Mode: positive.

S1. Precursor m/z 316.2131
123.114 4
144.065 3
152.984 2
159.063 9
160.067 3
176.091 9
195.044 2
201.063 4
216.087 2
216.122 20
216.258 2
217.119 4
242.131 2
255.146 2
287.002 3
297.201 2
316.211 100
Likely formula C16H29NO5 ([M+H]+, ion C16H30NO5+). This scan alone may not settle the call. Retention time: 1.4 min.
Assigned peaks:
  316.211: C16H30NO5+ precursor
  255.146: C13H21NO4+•
  216.122: C10H18NO4+ loss of C6H12O
  216.087: C9H14NO5+ loss of C7H16
  176.091: C7H14NO4+ loss of C9H16O
  144.065: C6H10NO3+ loss of C10H20O2
Candidates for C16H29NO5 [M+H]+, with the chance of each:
  COC(=O)CCC(=O)OCCN1C(C)(C)CC(O)CC1(C)C: 24%
  C=C(CC(=O)OC)OOCCN1C(C)(C)CC(O)CC1(C)C: 11%
  not listed: 65%

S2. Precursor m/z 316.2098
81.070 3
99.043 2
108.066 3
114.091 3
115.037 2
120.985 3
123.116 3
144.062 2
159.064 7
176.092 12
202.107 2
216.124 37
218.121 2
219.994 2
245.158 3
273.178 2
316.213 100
No annotation. Retention time: 1.5 min.

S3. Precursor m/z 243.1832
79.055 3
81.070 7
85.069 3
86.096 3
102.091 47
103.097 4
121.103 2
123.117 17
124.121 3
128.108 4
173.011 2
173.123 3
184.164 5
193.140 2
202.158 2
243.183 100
Not annotated. Retention time: 1.8 min.

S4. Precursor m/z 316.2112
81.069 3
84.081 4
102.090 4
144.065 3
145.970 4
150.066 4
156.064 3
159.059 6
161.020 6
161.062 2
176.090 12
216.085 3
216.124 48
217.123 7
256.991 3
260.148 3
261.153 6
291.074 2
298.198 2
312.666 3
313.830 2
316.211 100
Ion formula probably C16H30NO5+. Retention time: 1.4 min.

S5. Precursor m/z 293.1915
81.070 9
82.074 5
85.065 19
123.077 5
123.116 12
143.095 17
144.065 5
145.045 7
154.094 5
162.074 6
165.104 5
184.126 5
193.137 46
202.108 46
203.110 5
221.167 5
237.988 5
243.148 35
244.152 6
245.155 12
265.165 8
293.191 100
Unknown. Retention time: 2.0 min.

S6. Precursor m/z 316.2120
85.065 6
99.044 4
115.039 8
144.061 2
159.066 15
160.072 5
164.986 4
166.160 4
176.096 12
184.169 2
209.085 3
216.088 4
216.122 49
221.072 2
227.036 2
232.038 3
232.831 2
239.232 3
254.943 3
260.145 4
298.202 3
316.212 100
Likely formula C16H29NO5 ([M+H]+, ion C16H30NO5+). This scan alone may not settle the call. Retention time: 1.4 min.
Assigned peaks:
  316.212: C16H30NO5+ precursor
  216.122: C10H18NO4+ loss of C6H12O
  184.169: C11H22NO+ loss of C5H8O4
  115.039: C5H7O3+
  99.044: C5H7O2+
  85.065: C5H9O+
Candidates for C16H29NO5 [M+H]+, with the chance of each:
  COC(=O)CCC(=O)OCCN1C(C)(C)CC(O)CC1(C)C: 24%
  C=C(CC(=O)OC)OOCCN1C(C)(C)CC(O)CC1(C)C: 11%
  not listed: 65%

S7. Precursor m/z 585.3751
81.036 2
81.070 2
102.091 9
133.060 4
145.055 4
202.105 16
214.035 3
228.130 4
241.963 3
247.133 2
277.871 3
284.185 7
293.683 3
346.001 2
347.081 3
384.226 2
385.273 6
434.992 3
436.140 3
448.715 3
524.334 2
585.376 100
Unassigned. Retention time: 2.2 min.

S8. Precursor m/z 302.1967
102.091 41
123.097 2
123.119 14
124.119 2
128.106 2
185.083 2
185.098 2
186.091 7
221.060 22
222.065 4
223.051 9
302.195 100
[M+H]+ of C15H27NO5; best candidate, uncertain: CC1(C)CC(OC(=O)CCC(=O)O)CC(C)(C)N1CCO. Retention time: 0.8 min.
Assigned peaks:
  302.195: C15H28NO5+ precursor
  186.091: C12H12NO+ loss of C3H16O4
  128.106: C7H14NO+ loss of C8H14O4
  102.091: C5H12NO+
Candidates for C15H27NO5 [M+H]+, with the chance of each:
  CC1(C)CC(OC(=O)CCC(=O)O)CC(C)(C)N1CCO: 50%
  CCON1C(C)(C)CC(OC(=O)CCC(=O)O)CC1(C)C: 3%
  not listed: 47%

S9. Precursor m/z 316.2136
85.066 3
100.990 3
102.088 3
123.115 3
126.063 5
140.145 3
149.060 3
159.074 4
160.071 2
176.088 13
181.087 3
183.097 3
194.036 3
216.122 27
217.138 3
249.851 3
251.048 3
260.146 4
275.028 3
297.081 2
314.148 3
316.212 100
Ion formula probably C16H30NO5+. This scan alone may not settle the call. Retention time: 1.5 min.

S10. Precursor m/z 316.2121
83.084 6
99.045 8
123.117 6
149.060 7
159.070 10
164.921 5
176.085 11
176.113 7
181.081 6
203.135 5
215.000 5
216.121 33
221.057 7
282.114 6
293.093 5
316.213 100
Ion formula probably C16H30NO5+. Retention time: 1.4 min.

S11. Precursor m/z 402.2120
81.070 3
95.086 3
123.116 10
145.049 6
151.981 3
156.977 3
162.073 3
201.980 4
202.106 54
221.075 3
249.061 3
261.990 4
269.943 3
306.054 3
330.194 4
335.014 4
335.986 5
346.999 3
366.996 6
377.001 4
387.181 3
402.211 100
Ranked ion formulas (unconfirmed): C19H32NO8+, score 0.44. Retention time: 1.8 min.

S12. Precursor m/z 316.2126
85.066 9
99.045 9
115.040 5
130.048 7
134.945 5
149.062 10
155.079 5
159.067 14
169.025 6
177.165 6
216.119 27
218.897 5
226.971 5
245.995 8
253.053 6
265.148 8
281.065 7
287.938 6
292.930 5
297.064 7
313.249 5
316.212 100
Ion formula probably C16H30NO5+. This scan alone may not settle the call. Retention time: 1.4 min.

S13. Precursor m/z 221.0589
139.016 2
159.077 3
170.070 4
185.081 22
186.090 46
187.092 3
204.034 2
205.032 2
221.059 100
Likely formula C10H9ClN4 ([M+H]+, ion C10H10ClN4+). This scan alone may not settle the call. Retention time: 0.7 min.
Assigned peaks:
  221.059: C10H10ClN4+ precursor
  186.090: C10H10N4+•
  185.081: C10H9N4+ loss of HCl
  170.070: C10H8N3+ loss of H2ClN
Candidates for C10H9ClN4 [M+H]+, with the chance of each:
  4-N-(6-chloropyridazin-3-yl)benzene-1,4-diamine, Nc1ccc(Nc2ccc(Cl)nn2)cc1: 7%
  Nc1ccc(Nc2nccc(Cl)n2)cc1 (in silico): 6%
  not listed: 87%

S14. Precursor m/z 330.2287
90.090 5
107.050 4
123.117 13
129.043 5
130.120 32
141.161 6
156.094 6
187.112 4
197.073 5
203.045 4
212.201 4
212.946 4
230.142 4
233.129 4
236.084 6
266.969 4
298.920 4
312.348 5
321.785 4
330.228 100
Ion formula probably C17H32NO5+. This scan alone may not settle the call. Retention time: 2.2 min.

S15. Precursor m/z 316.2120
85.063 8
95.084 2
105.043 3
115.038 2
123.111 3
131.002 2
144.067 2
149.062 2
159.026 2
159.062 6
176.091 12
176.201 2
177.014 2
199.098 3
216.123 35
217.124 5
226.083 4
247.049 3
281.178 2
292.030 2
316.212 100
Likely formula C16H29NO5 ([M+H]+, ion C16H30NO5+). This scan alone may not settle the call. Retention time: 1.5 min.
Assigned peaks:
  316.212: C16H30NO5+ precursor
  216.123: C10H18NO4+ loss of C6H12O
  176.091: C7H14NO4+ loss of C9H16O
  115.038: C5H7O3+
Candidates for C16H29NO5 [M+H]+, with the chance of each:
  COC(=O)CCC(=O)OCCN1C(C)(C)CC(O)CC1(C)C: 24%
  C=C(CC(=O)OC)OOCCN1C(C)(C)CC(O)CC1(C)C: 11%
  not listed: 65%

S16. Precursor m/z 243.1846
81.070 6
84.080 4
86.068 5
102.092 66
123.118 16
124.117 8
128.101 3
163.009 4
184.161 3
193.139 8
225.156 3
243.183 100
Unknown. Retention time: 1.8 min.

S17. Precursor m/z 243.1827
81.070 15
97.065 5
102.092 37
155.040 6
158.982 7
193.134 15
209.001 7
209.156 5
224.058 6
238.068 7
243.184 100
Unassigned. Retention time: 1.7 min.

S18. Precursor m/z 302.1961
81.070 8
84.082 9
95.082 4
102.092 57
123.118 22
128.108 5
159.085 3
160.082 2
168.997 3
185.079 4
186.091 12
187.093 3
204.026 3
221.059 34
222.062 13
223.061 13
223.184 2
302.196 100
[M+H]+ of C15H27NO5; best candidate, uncertain: CC1(C)CC(OC(=O)CCC(=O)O)CC(C)(C)N1CCO. Retention time: 0.8 min.

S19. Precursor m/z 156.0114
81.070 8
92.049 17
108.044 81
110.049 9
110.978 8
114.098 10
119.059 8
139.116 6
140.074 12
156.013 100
Ranked ion formulas (unconfirmed): C6H6NO2S+, score 0.90. If C6H6NO2S+: fragment formulas: 108.044 C6H6NO+, 92.049 C6H6N+. Retention time: 2.2 min.

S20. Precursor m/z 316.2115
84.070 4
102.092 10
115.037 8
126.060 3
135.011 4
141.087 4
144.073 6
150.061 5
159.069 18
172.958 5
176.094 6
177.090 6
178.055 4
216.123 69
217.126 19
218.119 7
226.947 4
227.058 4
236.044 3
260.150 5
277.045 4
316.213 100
Likely formula C16H29NO5 ([M+H]+, ion C16H30NO5+). This scan alone may not settle the call. Retention time: 1.4 min.
Assigned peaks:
  316.213: C16H30NO5+ precursor
  216.123: C10H18NO4+ loss of C6H12O
Candidates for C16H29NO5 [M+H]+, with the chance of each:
  COC(=O)CCC(=O)OCCN1C(C)(C)CC(O)CC1(C)C: 24%
  C=C(CC(=O)OC)OOCCN1C(C)(C)CC(O)CC1(C)C: 11%
  not listed: 65%

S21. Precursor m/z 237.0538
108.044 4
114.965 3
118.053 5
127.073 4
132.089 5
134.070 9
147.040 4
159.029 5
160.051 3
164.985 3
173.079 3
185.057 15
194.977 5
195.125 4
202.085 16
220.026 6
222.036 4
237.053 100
Losses from the precursor: NH3 to 220.026. Retention time: 1.7 min.

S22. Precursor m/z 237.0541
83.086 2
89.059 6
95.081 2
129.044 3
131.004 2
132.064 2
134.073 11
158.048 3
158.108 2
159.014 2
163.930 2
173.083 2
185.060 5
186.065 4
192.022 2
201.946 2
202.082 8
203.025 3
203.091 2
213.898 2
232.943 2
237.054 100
Unknown. Retention time: 1.7 min.

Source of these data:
This injection: a blank or control run
